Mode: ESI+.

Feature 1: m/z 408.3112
71.0869 3
113.1321 3
149.0229 100 C8H5O3+
167.0326 15 C8H7O4+
261.1508 4
279.1576 11 C16H23O4+
355.2642 3
391.2851 73 C24H39O4+ loss of NH3
408.3062 2 precursor
Assignment: Ion C24H42NO4+, likely [M+NH4]+ of C24H38O4; structure open. Class: Benzene and substituted derivatives. It comes off at 5.3 min.
Structure candidates for C24H38O4 [M+NH4]+, most likely first: Bis(2-ethylhexyl) terephthalate, CCCCC(CC)COC(=O)c1ccc(C(=O)OCC(CC)CCCC)cc1 (0.30); bis(2-ethylhexyl) benzene-1,3-dicarboxylate, CCCCC(CC)COC(=O)c1cccc(C(=O)OCC(CC)CCCC)c1 (0.09); dioctyl benzene-1,4-dicarboxylate, CCCCCCCCOC(=O)c1ccc(C(=O)OCCCCCCCC)cc1 (0.06); bis(6-methylheptyl) benzene-1,3-dicarboxylate, CC(C)CCCCCOC(=O)c1cccc(C(=O)OCCCCCC(C)C)c1 (0.04); dioctyl benzene-1,3-dicarboxylate, CCCCCCCCOC(=O)c1cccc(C(=O)OCCCCCCCC)c1 (0.04); not listed (0.47)

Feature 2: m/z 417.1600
57.0723 2
147.0197 3 C5H8O3P+
147.1165 8 C11H15+
159.0806 1 C11H11O+
165.0304 1
215.1423 4 C15H19O+
223.0524 6
229.0024 8 C5H11O6P2+ (*OP1OCC2(COP(O)OC2)CO1)
271.2060 5
279.1149 8 C15H20O3P+
305.0333 5 C11H15O6P2+
335.1773 12 C19H28O3P+ loss of H3O3P
361.0978 14 C15H23O6P2+ loss of C4H8
417.1600 100 precursor
Assignment: [M+H]+ of C19H30O6P2, probably CC(C)(C)c1ccc(OP2OCC3(COP(O)OC3)CO2)c(C(C)(C)C)c1. Class: Benzene and substituted derivatives. It comes off at 4.6 min.
Structure candidates for C19H30O6P2 [M+H]+, most likely first: CC(C)(C)c1ccc(OP2OCC3(COP(O)OC3)CO2)c(C(C)(C)C)c1 (0.79); not listed (0.21)

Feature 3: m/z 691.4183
301.1405 33 C16H22NaO4+
413.2665 100
691.4145 57 precursor
Assignment: Ion formula probably C40H60NaO8+. A better scan would help confirm this. It comes off at 5.2 min.

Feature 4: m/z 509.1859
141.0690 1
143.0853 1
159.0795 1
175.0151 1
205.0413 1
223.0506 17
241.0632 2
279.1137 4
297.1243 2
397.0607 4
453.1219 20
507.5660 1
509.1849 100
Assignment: Likely metal adduct ion. It comes off at 4.7 min.

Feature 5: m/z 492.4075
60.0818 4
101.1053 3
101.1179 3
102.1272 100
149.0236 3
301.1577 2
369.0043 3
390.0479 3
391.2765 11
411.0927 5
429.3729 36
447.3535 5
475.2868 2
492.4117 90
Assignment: Fragments with one fitting formula: 102.1272 C6H16N+. Ranked ion formulas (unconfirmed): C30H54NO4+, score 0.40; C27H58NO4S+, score 0.08. It comes off at 5.5 min.

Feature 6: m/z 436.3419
57.0730 2
85.1017 3 C6H13+
127.1471 4 C9H19+
149.0222 54 C8H5O3+
167.0347 7 C8H7O4+
261.0431 3
275.1641 9
279.1535 5
376.3356 4
377.1273 7
391.2851 49 C24H39O4+ loss of C2H7N
395.0999 2
419.3162 55 C26H43O4+ loss of NH3
436.3428 100 precursor
Assignment: Likely Diisononyl phthalate, CC(C)CCCCCCOC(=O)c1ccccc1C(=O)OCCCCCCC(C)C or a close isomer (C26H42O4, [M+NH4]+). Class: Benzene and substituted derivatives. It comes off at 5.0 min.
Structure candidates for C26H42O4 [M+NH4]+, most likely first: Diisononyl phthalate, CC(C)CCCCCCOC(=O)c1ccccc1C(=O)OCCCCCCC(C)C (0.76); Bis(3,5,5-trimethylhexyl) phthalate, CC(CCOC(=O)c1ccccc1C(=O)OCCC(C)CC(C)(C)C)CC(C)(C)C (0.06); Dinonyl phthalate, CCCCCCCCCOC(=O)c1ccccc1C(=O)OCCCCCCCCC (0.03); not listed (0.15)

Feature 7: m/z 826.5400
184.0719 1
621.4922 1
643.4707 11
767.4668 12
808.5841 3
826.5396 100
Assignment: Ion formula C46H78NNaO8P+; adduct and structure open. It comes off at 5.5 min.

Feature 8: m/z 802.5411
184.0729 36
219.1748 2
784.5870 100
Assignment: Ion formula probably C46H77NO8P+. It comes off at 5.2 min.

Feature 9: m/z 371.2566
133.0990 5
147.1180 6
157.0988 5
159.1168 8 C12H15+
197.1282 5
239.1770 6
253.1935 22 C19H25+
254.2015 16 C19H26+•
271.2068 11 C19H27O+
307.2444 13
325.2543 6
335.2382 12 C24H31O+ loss of 2 H2O
353.2491 70 C24H33O2+ loss of H2O
371.2596 100 precursor
Assignment: [M+H-2H2O]+ of C24H38O5; a weak lead is 3alpha,6beta,7beta-Trihydroxy-5beta-chol-22-en-24-oic Acid, CC(C=CC(=O)O)C1CCC2C3C(O)C(O)C4CC(O)CCC4(C)C3CCC12C or something close to it. Class: Steroids and steroid derivatives. It comes off at 4.9 min.
Structure candidates, most likely first: 3alpha,6beta,7beta-Trihydroxy-5beta-chol-22-en-24-oic Acid, CC(C=CC(=O)O)C1CCC2C3C(O)C(O)C4CC(O)CCC4(C)C3CCC12C as [M+H-2H2O]+ (0.23); 3beta-Hydroxychola-5,16,22-trien-24-oic Acid, CC(C=CC(=O)O)C1=CCC2C3CC=C4CC(O)CCC4(C)C3CCC12C as [M+H]+ (0.03); not listed (0.74)

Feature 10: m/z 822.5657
184.0723 12 C5H15NO4P+
201.1593 1
621.3061 1
643.2797 1
762.3267 1
763.4908 1
804.5507 24 C46H79NO8P+ loss of H2O
819.9468 1
822.5639 100 precursor
Assignment: Likely the lipid PC 38:6;O (C46H80NO9P, [M+H]+). It comes off at 4.8 min.

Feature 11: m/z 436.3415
113.1321 5 C8H17+
149.0230 55 C8H5O3+
167.0353 7
261.0514 11
261.1536 7
279.1586 8 C16H23O4+
307.2730 7
377.1339 10
391.2826 44 C24H39O4+ loss of C2H7N
395.1026 9
419.1633 25
419.3128 23 C26H43O4+ loss of NH3
419.3291 7
436.3380 100 precursor
Assignment: Ion formula probably C26H46NO4+. It comes off at 5.4 min.
Structure candidates for C26H42O4 [M+NH4]+, most likely first: Dinonyl phthalate, CCCCCCCCCOC(=O)c1ccccc1C(=O)OCCCCCCCCC (0.10); Octyl decyl phthalate, CCCCCCCCCCOC(=O)c1ccccc1C(=O)OCCCCCCCC (0.04); 2-octadecoxycarbonylbenzoic acid, CCCCCCCCCCCCCCCCCCOC(=O)c1ccccc1C(=O)O (0.03); not listed (0.83)

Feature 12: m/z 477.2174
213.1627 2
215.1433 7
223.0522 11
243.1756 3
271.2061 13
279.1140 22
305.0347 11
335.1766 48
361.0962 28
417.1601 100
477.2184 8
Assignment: Ranked ion formulas (unconfirmed): C29H34O4P+, score 0.64. If right, neutral C29H33O4P, [M+H]+. If C29H34O4P+: assigned ions: 417.1601 C26H26O3P+, 361.0962 C22H18O3P+, 305.0347 C18H10O3P+, 279.1140 C15H20O3P+, 271.2061 C19H27O+, 223.0522 C11H12O3P+, 215.1433 C15H19O+. It comes off at 4.7 min.

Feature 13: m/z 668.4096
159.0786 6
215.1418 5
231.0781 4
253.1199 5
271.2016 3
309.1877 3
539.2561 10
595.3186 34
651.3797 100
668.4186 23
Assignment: Losses from the precursor: NH3 to 651.3797. It comes off at 5.4 min.

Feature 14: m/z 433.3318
57.0719 5
71.0859 11 C5H11+
85.1011 11 C6H13+
99.1167 2 C7H15+
127.1471 7 C9H19+
141.1626 8 C10H21+
149.0222 30 C8H5O3+
275.1643 10 C17H23O3+
289.1812 6 C18H25O3+
293.1721 4 C17H25O4+
307.1887 4 C18H27O4+
377.0881 1
416.2097 3
433.3292 100 precursor
Assignment: Ion C27H45O4+, likely [M+H]+ of C27H44O4; structure open. Class: Benzene and substituted derivatives. It comes off at 5.1 min.
Structure candidates for C27H44O4 [M+H]+, most likely first: 2-O-decyl 1-O-nonyl benzene-1,2-dicarboxylate, CCCCCCCCCCOC(=O)c1ccccc1C(=O)OCCCCCCCCC (0.30); CC(C)CCCCCCCOC(=O)c1ccccc1C(=O)OCCCCCCC(C)C (0.03); CC(CCCOC(=O)c1ccccc1C(=O)OCCC(C)CC(C)(C)C)CC(C)(C)C (in silico) (0.03); not listed (0.64)

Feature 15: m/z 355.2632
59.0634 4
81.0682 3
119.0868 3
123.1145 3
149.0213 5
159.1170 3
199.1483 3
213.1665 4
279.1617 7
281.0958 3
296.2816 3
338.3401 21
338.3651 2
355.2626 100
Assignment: Ion formula probably C24H35O2+. This spectrum alone may not be enough to confirm it. It comes off at 5.2 min.

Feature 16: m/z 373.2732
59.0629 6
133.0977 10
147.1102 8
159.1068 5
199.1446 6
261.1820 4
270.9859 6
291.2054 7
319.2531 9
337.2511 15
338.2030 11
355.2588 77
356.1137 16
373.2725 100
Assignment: Ion C24H37O3+, likely [M+H]+ of C24H36O3; structure open. It comes off at 5.3 min.

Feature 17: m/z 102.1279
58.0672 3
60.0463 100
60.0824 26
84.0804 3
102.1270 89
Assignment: Ion formula probably C6H16N+. It comes off at 5.1 min.

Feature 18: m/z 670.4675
119.0844 13 C9H11+
239.2352 12 C16H31O+
367.2841 3
385.2943 35 C22H41O5+
501.3567 19 C31H49O5+
519.3642 64 C31H51O6+
653.4431 100 C40H61O7+ loss of NH3
670.4637 90 precursor
Assignment: Ion formula probably C40H64NO7+. It comes off at 5.2 min.

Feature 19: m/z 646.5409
253.1949 7 C19H25+
254.2007 3
271.2059 5 C19H27O+
307.2413 5 C23H31+
325.2549 5
335.2378 9 C24H31O+
341.2490 2
353.2480 65 C24H33O2+
371.2580 89
389.2696 100 C24H37O4+
611.5074 5
629.5175 13
646.5398 57 precursor
Assignment: Ion formula probably C40H72NO5+. It comes off at 4.9 min.

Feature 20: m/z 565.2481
215.1427 2
223.0522 14
241.0616 2
271.2062 4 C19H27O+
279.1147 10
297.1241 2
335.1764 7 C19H28O3P+
397.0613 4 C17H19O7P2+
453.1231 18 C21H27O7P2+
509.1862 70 C25H35O7P2+ loss of C4H8
565.2485 100 precursor
Assignment: Ion formula probably C29H43O7P2+. It comes off at 4.7 min.

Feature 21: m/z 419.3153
57.0732 5
71.0872 13
85.1013 10 C6H13+
127.1484 14 C9H19+
149.0226 50 C8H5O3+
167.0352 4
273.2112 1
275.1639 18 C17H23O3+
293.1758 11 C17H25O4+
337.1815 2
363.1030 2
419.3149 100 precursor
Assignment: Likely Diisononyl phthalate, CC(C)CCCCCCOC(=O)c1ccccc1C(=O)OCCCCCCC(C)C or a close isomer (C26H42O4, [M+H]+). Class: Benzene and substituted derivatives. It comes off at 4.7 min.
Structure candidates for C26H42O4 [M+H]+, most likely first: Diisononyl phthalate, CC(C)CCCCCCOC(=O)c1ccccc1C(=O)OCCCCCCC(C)C (0.76); Bis(3,5,5-trimethylhexyl) phthalate, CC(CCOC(=O)c1ccccc1C(=O)OCCC(C)CC(C)(C)C)CC(C)(C)C (0.08); not listed (0.16)

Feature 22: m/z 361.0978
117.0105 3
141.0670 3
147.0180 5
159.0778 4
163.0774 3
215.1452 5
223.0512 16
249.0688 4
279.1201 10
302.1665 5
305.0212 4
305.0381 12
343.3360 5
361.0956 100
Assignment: Ion formula probably C22H18O3P+. Possibly formed in the source. It comes off at 4.7 min.

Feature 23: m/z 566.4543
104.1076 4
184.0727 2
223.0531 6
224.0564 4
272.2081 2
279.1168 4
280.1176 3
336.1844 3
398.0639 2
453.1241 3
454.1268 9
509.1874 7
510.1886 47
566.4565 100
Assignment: Ion formula probably C30H65NO6P+. It comes off at 4.7 min.

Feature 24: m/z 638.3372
279.1144 2
335.1773 3
453.1239 4
509.1864 15 C25H35O7P2+
535.2365 2
565.2492 23 C29H43O7P2+ loss of C4H11N
591.3016 2
621.3110 100 C33H51O7P2+ loss of NH3
638.3384 13 precursor
Assignment: Ion formula probably C33H54NO7P2+. It comes off at 5.0 min.
Structure candidates for C33H50O7P2 [M+NH4]+, most likely first: CC(C)(C)c1ccc(OP2OCC3(CO2)COP(=O)(Oc2ccc(C(C)(C)C)cc2C(C)(C)C)OC3)c(C(C)(C)C)c1 (0.39); not listed (0.61)

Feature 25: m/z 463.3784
125.0607 3
165.0932 2
167.0677 4
177.0928 7
301.1440 3
399.3626 4 C28H47O+ loss of CH2O2 + H2O
403.3593 14
417.3741 5 C28H49O2+ loss of CH2O2
427.3556 9 C29H47O2+ loss of 2 H2O
430.0887 2
445.3694 34 C29H49O3+ loss of H2O
446.1105 2
446.1334 2
463.3787 100 precursor
Assignment: Ion formula probably C29H51O4+. A better scan would help confirm this. It comes off at 5.1 min.
Structure candidates for C29H50O4 [M+H]+, most likely first: Alpha-Tocospiro A, CC(=O)C1(O)C(C)=C(C)C(=O)C12CCC(C)(CCCC(C)CCCC(C)CCCC(C)C)O2 (0.13); CC(=O)C12OC(C)(CCCC(C)CCCC(C)CCCC(C)C)CCC1(O)C(=O)C(C)=C2C (0.10); CC1=C(C)C(=O)C2(CCC(C)(O)CCCC(C)CCCC(C)CCCC(C)C)OC2(C)C1=O (0.06); not listed (0.71)

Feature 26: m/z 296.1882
121.0280 3
149.0230 100 C8H5O3+
205.0862 17
279.1601 16 C16H23O4+ loss of NH3
Assignment: [M+NH4]+ of C16H22O4; a weak lead is Dibutyl phthalate, CCCCOC(=O)c1ccccc1C(=O)OCCCC or something close to it. Class: Benzene and substituted derivatives. It comes off at 5.5 min.
Structure candidates for C16H22O4 [M+NH4]+, most likely first: Dibutyl phthalate, CCCCOC(=O)c1ccccc1C(=O)OCCCC (0.53); Diisobutyl phthalate, CC(C)COC(=O)c1ccccc1C(=O)OCC(C)C (0.03); not listed (0.44)

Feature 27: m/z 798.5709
149.0222 10 C8H5O3+
167.0337 4 C8H7O4+
184.0721 10 C5H15NO4P+
261.1458 2
279.1588 5 C16H23O4+
391.2837 62 C24H39O4+
408.3127 2
780.5525 23 C44H79NO8P+ loss of H2O
798.5658 100 precursor
Assignment: Tentatively the lipid PC 36:4;O (C44H80NO9P, [M+H]+). A better scan would help confirm this. It comes off at 4.6 min.

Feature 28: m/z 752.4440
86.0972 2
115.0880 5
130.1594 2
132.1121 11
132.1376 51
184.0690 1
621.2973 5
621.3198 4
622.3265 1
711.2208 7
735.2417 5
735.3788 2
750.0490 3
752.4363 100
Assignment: Fragments with one fitting formula: 132.1376 C7H18NO+, 132.1121 C5H14N3O+. It comes off at 4.8 min.

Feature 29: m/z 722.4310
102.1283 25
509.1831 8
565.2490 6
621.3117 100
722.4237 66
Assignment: Fragments with one fitting formula: 102.1283 C6H16N+. Ranked ion formulas (unconfirmed): C35H64NO14+, score 0.14. It comes off at 4.7 min.

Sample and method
Run type: pooled QC
Study: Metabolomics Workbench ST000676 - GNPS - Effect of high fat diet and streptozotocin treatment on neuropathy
